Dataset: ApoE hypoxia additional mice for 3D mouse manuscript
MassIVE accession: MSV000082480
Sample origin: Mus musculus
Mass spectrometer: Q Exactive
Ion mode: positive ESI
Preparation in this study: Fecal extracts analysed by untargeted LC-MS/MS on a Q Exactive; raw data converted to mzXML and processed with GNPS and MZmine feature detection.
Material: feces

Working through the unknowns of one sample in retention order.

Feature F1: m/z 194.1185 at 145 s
intense (>30%): m/z 194.1186 [C11H16NO2+ precursor] 135.0447 [C8H7O2+ (loss of C3H9N)] 113.9642
moderate (10-30%): m/z 131.9749 58.0657 [C3H8N+ (loss of C8H8O2)] 149.0966 [C10H13O+ (loss of CH3NO)]
faint (<10%): m/z 71.9522 131.0862 [C10H11+ (loss of CH5NO2)] 107.0858 [C8H11+ (loss of C3H5NO2)] 136.0478
Assignment: Tentatively (4-carboxyphenyl)methyl-trimethylazanium, C[N+](C)(C)Cc1ccc(C(=O)O)cc1 (C11H16NO2, [M]+).
Structure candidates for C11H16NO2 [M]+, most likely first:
(4-carboxyphenyl)methyl-trimethylazanium, C[N+](C)(C)Cc1ccc(C(=O)O)cc1 (57%)
something else (43%)

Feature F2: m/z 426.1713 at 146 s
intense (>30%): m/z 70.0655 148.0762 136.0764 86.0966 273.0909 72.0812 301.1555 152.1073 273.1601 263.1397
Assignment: By mass alone: 152.1073 C9H14NO+, 136.0764 C8H10NO+, 86.0966 C5H12N+, 72.0812 C4H10N+, 70.0655 C4H8N+. Candidate ion formulas, none certain: C19H28N3O6S+, score 0.12.

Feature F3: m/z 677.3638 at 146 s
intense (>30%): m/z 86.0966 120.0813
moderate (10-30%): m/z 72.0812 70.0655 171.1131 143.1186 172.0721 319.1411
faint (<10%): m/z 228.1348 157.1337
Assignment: By mass alone: 172.0721 C6H10N3O3+, 171.1131 C8H15N2O2+, 157.1337 C8H17N2O+, 143.1186 C7H15N2O+, 120.0813 C8H10N+, 86.0966 C5H12N+, 72.0812 C4H10N+, 70.0655 C4H8N+.

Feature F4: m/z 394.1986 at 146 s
intense (>30%): m/z 86.0967 [C5H12N+] 120.0813 [C8H10N+]
moderate (10-30%): m/z 166.0867 [C9H12NO2+] 229.1188 [C10H17N2O4+ (loss of C9H11NO2)] 201.1243 [C9H17N2O3+ (loss of C10H11NO3)] 183.1136 [C9H15N2O2+] 70.0655 [C4H8N+] 281.1138 [C13H17N2O5+ (loss of C6H11NO)]
faint (<10%): m/z 123.1173 [C9H15+] 126.0225
Assignment: C19H28N3O6+; most likely C19H27N3O6 as [M+H]+. No structure assigned.
Structure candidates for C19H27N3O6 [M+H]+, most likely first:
Ile-Asp-Phe, CCC(C)C(N)C(=O)NC(CC(=O)O)C(=O)NC(Cc1ccccc1)C(=O)O (30%)
Leu-Asp-Phe, CC(C)CC(N)C(=O)NC(CC(=O)O)C(=O)NC(Cc1ccccc1)C(=O)O (12%)
something else (58%)

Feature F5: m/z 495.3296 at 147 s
intense (>30%): m/z 110.0717 [C5H8N3+] 223.1559 [C11H19N4O+] 251.1508 [C12H19N4O2+] 120.0813 [C8H10N+] 86.0967 [C5H12N+] 178.1345 [C10H16N3+]
moderate (10-30%): m/z 346.2247 [C18H28N5O2+ (loss of C6H15NO3)] 138.0669 [C6H8N3O+] 70.0655 [C4H8N+] 184.0741
Assignment: C24H43N6O5+; most likely C24H42N6O5 as [M+H]+. No structure assigned.

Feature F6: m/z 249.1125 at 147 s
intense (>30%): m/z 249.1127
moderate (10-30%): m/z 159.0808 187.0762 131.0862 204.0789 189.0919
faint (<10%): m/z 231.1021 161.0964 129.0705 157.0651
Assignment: Neutral losses: H2O to 231.1021, C2H4O2 to 189.0919. By mass alone: 131.0862 C10H11+, 129.0705 C10H9+.

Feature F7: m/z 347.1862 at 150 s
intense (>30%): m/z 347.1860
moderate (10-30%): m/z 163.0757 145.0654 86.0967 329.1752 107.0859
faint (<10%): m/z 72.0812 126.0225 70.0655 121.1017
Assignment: Neutral losses: H2O to 329.1752. By mass alone: 121.1017 C9H13+, 107.0859 C8H11+, 86.0967 C5H12N+, 72.0812 C4H10N+, 70.0655 C4H8N+.

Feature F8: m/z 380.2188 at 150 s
intense (>30%): m/z 187.1449 [C9H19N2O2+ (loss of C10H11NO3)] 86.0967 [C5H12N+] 120.0813 [C8H10N+]
moderate (10-30%): m/z 267.1683 221.1289 [C12H17N2O2+ (loss of C7H13NO3)] 215.1395 [C10H19N2O3+ (loss of C9H11NO2)] 101.0712 [C4H9N2O+] 74.0604 [C3H8NO+] 176.1077 [C11H14NO+] 154.0844
Assignment: [M+H]+ of C19H29N3O5; a weak lead is Ile-Thr-Phe, CCC(C)C(N)C(=O)NC(C(=O)NC(Cc1ccccc1)C(=O)O)C(C)O or something close to it. Likely class: Polypeptides.
